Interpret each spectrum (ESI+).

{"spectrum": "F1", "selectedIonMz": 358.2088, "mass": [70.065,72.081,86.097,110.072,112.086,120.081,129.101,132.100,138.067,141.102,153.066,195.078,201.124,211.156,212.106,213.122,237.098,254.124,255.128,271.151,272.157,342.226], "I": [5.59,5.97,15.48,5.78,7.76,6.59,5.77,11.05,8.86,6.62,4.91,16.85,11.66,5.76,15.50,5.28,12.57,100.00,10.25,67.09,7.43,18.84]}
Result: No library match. Candidate ion formulas, none certain: C15H28N5O5+ (81% of fragment height). Fragments with one fitting formula: 120.081 C8H10N+, 112.086 C5H10N3+, 72.081 C4H10N+, 70.065 C4H8N+. RT 3.3 min.

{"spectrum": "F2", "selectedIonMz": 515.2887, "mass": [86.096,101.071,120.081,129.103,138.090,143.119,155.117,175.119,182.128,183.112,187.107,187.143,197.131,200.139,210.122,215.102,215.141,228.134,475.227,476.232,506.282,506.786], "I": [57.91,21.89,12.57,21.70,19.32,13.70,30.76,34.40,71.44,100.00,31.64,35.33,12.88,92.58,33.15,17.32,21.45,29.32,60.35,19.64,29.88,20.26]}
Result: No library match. Formula: undetermined. Fragments with one fitting formula: 120.081 C8H10N+, 101.071 C4H9N2O+, 86.096 C5H12N+. RT 3.4 min.

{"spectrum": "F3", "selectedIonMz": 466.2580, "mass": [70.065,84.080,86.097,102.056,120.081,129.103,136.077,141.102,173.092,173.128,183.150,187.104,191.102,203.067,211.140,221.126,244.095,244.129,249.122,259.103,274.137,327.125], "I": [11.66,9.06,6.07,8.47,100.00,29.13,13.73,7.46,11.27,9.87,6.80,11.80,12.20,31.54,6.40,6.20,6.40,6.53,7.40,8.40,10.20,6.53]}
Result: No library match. Formula: undetermined. Fragments with one fitting formula: 141.102 C7H13N2O+, 129.103 C6H13N2O+, 120.081 C8H10N+, 86.097 C5H12N+, 84.080 C5H10N+, 70.065 C4H8N+. RT 3.4 min.

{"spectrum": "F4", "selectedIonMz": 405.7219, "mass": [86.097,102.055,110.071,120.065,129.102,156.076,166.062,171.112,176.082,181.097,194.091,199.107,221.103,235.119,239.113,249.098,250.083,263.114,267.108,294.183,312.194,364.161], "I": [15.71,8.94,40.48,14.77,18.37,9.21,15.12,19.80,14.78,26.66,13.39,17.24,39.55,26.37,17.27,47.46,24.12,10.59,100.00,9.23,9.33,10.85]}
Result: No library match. Formula: undetermined. Fragments with one fitting formula: 156.076 C6H10N3O2+, 120.065 C4H10NO3+, 110.071 C5H8N3+, 102.055 C4H8NO2+, 86.097 C5H12N+. RT 3.4 min.

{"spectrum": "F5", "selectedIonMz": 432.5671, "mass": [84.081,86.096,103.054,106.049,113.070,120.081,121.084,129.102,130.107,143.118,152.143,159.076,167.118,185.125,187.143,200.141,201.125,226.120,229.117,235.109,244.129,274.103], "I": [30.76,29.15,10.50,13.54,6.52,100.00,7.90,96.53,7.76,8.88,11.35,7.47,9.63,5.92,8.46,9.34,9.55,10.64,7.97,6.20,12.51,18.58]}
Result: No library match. Formula: undetermined. Fragments with one fitting formula: 167.118 C9H15N2O+, 152.143 C10H18N+, 120.081 C8H10N+, 113.070 C5H9N2O+, 106.049 C3H8NO3+, 103.054 C8H7+, 86.096 C5H12N+, 84.081 C5H10N+. RT 3.4 min.

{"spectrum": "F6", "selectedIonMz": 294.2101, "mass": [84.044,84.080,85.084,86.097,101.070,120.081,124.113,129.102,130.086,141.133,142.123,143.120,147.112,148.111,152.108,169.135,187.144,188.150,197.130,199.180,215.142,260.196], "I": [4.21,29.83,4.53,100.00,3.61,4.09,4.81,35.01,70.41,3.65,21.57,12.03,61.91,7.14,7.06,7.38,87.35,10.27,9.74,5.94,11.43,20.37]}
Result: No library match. Formula: undetermined. Fragments with one fitting formula: 86.097 C5H12N+, 84.080 C5H10N+. RT 3.4 min.

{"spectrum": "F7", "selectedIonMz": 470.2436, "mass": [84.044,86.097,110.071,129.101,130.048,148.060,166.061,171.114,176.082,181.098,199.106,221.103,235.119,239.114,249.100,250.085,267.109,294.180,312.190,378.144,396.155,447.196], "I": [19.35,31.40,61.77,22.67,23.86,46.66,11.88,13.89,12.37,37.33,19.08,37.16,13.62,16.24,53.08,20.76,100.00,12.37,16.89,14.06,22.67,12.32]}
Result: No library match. Formula: undetermined. Fragments with one fitting formula: 110.071 C5H8N3+, 86.097 C5H12N+, 84.044 C4H6NO+. RT 3.5 min.

{"spectrum": "F8", "selectedIonMz": 509.2609, "mass": [86.097,120.081,121.084,129.099,142.123,148.058,176.107,187.144,188.147,197.128,203.114,215.140,221.128,222.130,231.110,249.121,250.128,277.119,295.129,296.130,344.197,396.173], "I": [18.46,100.00,11.33,5.35,8.90,25.22,4.98,21.15,4.35,21.73,5.58,15.69,79.88,10.71,6.12,22.01,4.86,4.44,70.56,11.02,5.67,6.59], "assignment": ["C5H12N+","C8H10N+","","","C8H16NO+","","C11H14NO+","C9H19N2O2+","","C10H17N2O2+","C7H15N4O3+","C13H17N3+•","C12H17N2O2+","","","","C10H20NO6+","C14H17N2O4+","C14H19N2O5+","","C19H26N3O3+",""]}
Result: Likely formula C24H36N4O8 ([M+H]+, ion C24H37N4O8+). Class: Polypeptides. RT 3.5 min.
Structure candidates for C24H36N4O8 [M+H]+, most likely first: CCC(C)C(N)C(=O)NC(C(=O)NC(Cc1ccccc1)C(=O)NC(CCC(=O)O)C(=O)O)C(C)O (in silico): 0.11; CC(C)CC(N)C(=O)NC(C(=O)NC(Cc1ccccc1)C(=O)NC(CCC(=O)O)C(=O)O)C(C)O (in silico): 0.07; something else: 0.82

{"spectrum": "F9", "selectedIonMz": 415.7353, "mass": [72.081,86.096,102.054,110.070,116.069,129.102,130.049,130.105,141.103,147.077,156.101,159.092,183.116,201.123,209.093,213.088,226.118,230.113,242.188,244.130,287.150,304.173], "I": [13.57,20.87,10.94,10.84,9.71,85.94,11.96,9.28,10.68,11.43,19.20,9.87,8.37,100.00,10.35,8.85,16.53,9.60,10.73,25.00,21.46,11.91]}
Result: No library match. Formula: undetermined. Fragments with one fitting formula: 130.049 C5H8NO3+, 102.054 C4H8NO2+, 86.096 C5H12N+, 72.081 C4H10N+. RT 3.5 min.

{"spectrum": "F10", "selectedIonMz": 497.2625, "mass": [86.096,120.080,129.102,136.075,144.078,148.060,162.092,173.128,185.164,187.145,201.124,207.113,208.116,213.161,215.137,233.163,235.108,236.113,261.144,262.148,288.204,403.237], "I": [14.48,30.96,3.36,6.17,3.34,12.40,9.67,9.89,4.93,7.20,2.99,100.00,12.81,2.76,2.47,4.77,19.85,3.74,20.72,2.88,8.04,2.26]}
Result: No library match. Formula: undetermined. Fragments with one fitting formula: 120.080 C8H10N+, 86.096 C5H12N+. RT 3.5 min.

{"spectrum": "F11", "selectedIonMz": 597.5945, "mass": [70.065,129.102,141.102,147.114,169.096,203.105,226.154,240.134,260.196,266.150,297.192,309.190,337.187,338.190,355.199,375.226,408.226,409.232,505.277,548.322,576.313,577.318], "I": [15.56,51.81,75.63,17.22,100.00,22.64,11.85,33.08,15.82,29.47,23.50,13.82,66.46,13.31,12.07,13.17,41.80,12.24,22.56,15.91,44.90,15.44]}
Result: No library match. Formula: undetermined. Fragments with one fitting formula: 70.065 C4H8N+. RT 3.5 min.

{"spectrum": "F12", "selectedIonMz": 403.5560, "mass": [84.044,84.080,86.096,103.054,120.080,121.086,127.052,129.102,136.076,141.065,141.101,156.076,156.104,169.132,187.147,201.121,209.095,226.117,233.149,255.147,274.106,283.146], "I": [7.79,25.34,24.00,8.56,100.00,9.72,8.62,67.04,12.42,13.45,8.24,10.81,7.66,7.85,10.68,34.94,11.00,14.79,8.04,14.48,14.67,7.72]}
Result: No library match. Formula: undetermined. Fragments with one fitting formula: 156.076 C6H10N3O2+, 141.065 C6H9N2O2+, 120.080 C8H10N+, 103.054 C8H7+, 86.096 C5H12N+, 84.080 C5H10N+, 84.044 C4H6NO+. RT 3.6 min.

{"spectrum": "F13", "selectedIonMz": 527.3187, "mass": [86.097,116.072,120.080,121.087,129.101,136.075,141.100,159.091,169.096,183.115,186.124,187.108,200.139,201.125,201.140,211.112,213.127,228.134,229.135,263.101,341.218,527.316], "I": [13.18,8.04,31.49,8.18,26.15,7.89,10.36,7.10,8.25,9.34,10.14,36.50,100.00,12.16,12.82,7.17,11.37,31.71,8.54,11.30,8.91,11.15], "assignment": ["C5H12N+","","C8H10N+","","","C8H10NO+","","C10H11N2+","","","C8H16N3O2+","C8H15N2O3+","C9H18N3O2+","C12H15N3+•","","C15H15O+","C15H17O+","C10H18N3O3+","","C13H15N2O4+","C16H29N4O4+","C24H43N6O7+ (precursor)"]}
Result: Ion formula probably C24H43N6O7+. RT 3.6 min.

{"spectrum": "F14", "selectedIonMz": 394.1956, "mass": [70.066,86.096,120.081,129.104,131.049,153.102,166.086,167.090,175.086,183.112,190.088,200.070,201.120,221.092,222.100,229.118,235.106,246.077,249.122,263.103,281.113,282.117], "I": [9.92,89.16,100.00,10.75,5.95,37.65,79.83,8.77,23.45,12.38,6.11,30.30,35.30,25.39,4.65,20.06,40.77,19.95,5.69,14.26,27.20,5.95], "assignment": ["C4H8N+","C5H12N+","C8H10N+","","C9H7O+","C8H13N2O+","C9H12NO2+","","C10H11N2O+","C9H15N2O2+","","C12H10NO2+","","C11H13N2O3+","","C10H17N2O4+","C12H15N2O3+","C13H12NO4+","C13H17N2O3+","C13H15N2O4+","C13H17N2O5+",""]}
Result: Likely formula C19H27N3O6 ([M+H]+, ion C19H28N3O6+). RT 3.6 min.
Structure candidates for C19H27N3O6 [M+H]+, most likely first: Ile-Asp-Phe, CCC(C)C(N)C(=O)NC(CC(=O)O)C(=O)NC(Cc1ccccc1)C(=O)O: 0.30; Leu-Asp-Phe, CC(C)CC(N)C(=O)NC(CC(=O)O)C(=O)NC(Cc1ccccc1)C(=O)O: 0.12; something else: 0.58

{"spectrum": "F15", "selectedIonMz": 601.3558, "mass": [86.097,120.080,129.102,131.117,183.147,185.166,201.126,211.145,213.161,214.157,215.137,225.124,230.077,242.150,243.148,247.125,343.162,355.236,360.214,454.294,468.242,599.343], "I": [26.83,13.84,19.48,19.29,8.86,11.88,8.11,9.27,17.80,20.59,7.59,10.91,18.77,100.00,15.19,9.32,14.03,26.56,7.78,8.53,15.28,12.30], "assignment": ["C5H12N+","C8H10N+","C6H13N2O+","C6H15N2O+","","","","C11H19N2O2+","","","","C14H15N3+•","C8H12N3O5+","C11H20N3O3+","C15H19N2O+","","C14H23N4O6+","C19H33NO5+•","","","C21H34N5O7+",""]}
Result: Ion formula probably C27H49N6O9+. RT 3.6 min.
Structure candidates for C27H48N6O9 [M+H]+, most likely first: CCC(C)C(NC(=O)C(CCC(N)=O)NC(=O)C(N)CC(C)C)C(=O)NC(CCC(=O)O)C(=O)NC(C(=O)O)C(C)C (in silico): 0.05; CCC(C)C(NC(=O)C(N)CC(C)C)C(=O)NC(C(=O)NC(C)C(=O)NC(C)C(=O)NC(CC(=O)O)C(=O)O)C(C)C: 0.04; CCC(CC)NC(=O)NC(C(=O)NC(CC(=O)NC)C(=O)NC(CC(=O)O)C(=O)NC(CC(C)C)C(=O)O)C(C)(C)C: 0.04; something else: 0.87

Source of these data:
Source given for the study: food metagenome
Instrument: maXis
Extract: ethanol
Material: food and beverage
Method: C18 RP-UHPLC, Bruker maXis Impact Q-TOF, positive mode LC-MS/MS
Dataset: Global Foodomics dataset 3500
